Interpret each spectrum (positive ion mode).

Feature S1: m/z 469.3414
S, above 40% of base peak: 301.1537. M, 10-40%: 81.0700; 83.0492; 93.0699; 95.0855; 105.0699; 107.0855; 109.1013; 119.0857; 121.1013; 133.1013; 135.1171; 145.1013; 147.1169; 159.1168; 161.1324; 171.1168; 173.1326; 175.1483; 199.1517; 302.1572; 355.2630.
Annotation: Fragments with one fitting formula: 173.1326 C13H17+, 171.1168 C13H15+, 161.1324 C12H17+, 159.1168 C12H15+, 147.1169 C11H15+, 145.1013 C11H13+, 135.1171 C10H15+, 133.1013 C10H13+, 121.1013 C9H13+, 119.0857 C9H11+, 109.1013 C8H13+, 107.0855 C8H11+, 105.0699 C8H9+, 95.0855 C7H11+, 93.0699 C7H9+, 81.0700 C6H9+. Ranked ion formulas (unconfirmed): C29H45N2O3+ (score 0.22, explains 92%). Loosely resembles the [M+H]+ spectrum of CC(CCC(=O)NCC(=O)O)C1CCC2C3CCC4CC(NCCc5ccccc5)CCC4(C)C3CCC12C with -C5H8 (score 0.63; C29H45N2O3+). Retention 225 s.

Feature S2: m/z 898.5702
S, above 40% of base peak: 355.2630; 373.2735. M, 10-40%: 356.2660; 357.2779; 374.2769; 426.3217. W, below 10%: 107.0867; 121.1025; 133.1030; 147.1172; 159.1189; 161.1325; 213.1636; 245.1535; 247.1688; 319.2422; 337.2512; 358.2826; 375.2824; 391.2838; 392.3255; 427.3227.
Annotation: Fragments with one fitting formula: 161.1325 C12H17+, 147.1172 C11H15+. Retention 264 s.

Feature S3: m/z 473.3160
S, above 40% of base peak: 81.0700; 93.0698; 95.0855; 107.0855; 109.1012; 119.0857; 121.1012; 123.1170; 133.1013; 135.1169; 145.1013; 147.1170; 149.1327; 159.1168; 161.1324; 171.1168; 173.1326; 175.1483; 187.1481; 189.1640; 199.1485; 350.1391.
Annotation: Fragments with one fitting formula: 173.1326 C13H17+, 171.1168 C13H15+, 161.1324 C12H17+, 159.1168 C12H15+, 149.1327 C11H17+, 147.1170 C11H15+, 145.1013 C11H13+, 135.1169 C10H15+, 133.1013 C10H13+, 123.1170 C9H15+, 121.1012 C9H13+, 119.0857 C9H11+, 109.1012 C8H13+, 107.0855 C8H11+, 95.0855 C7H11+, 93.0698 C7H9+, 81.0700 C6H9+. Ranked ion formulas (unconfirmed): C31H41N2O2+ (score 0.16, explains 95%). Retention 268 s.

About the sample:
Sample origin: Mus musculus
MS platform: Q-Exactive
Preparation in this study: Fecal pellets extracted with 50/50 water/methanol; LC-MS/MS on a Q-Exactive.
Sample: dose: 8 weeks; material: feces; latitude and longitude as deposited: 32.84 N, 117.26 W; cage: 2; treatment: intermittent hypoxia (IHH); time: collection 10; genotype: LDLR knockout; extract: 50/50 water/methanol; medium: high-fat diet; setting: In chamber
Project: Mouse Fecal Metabolites
MassIVE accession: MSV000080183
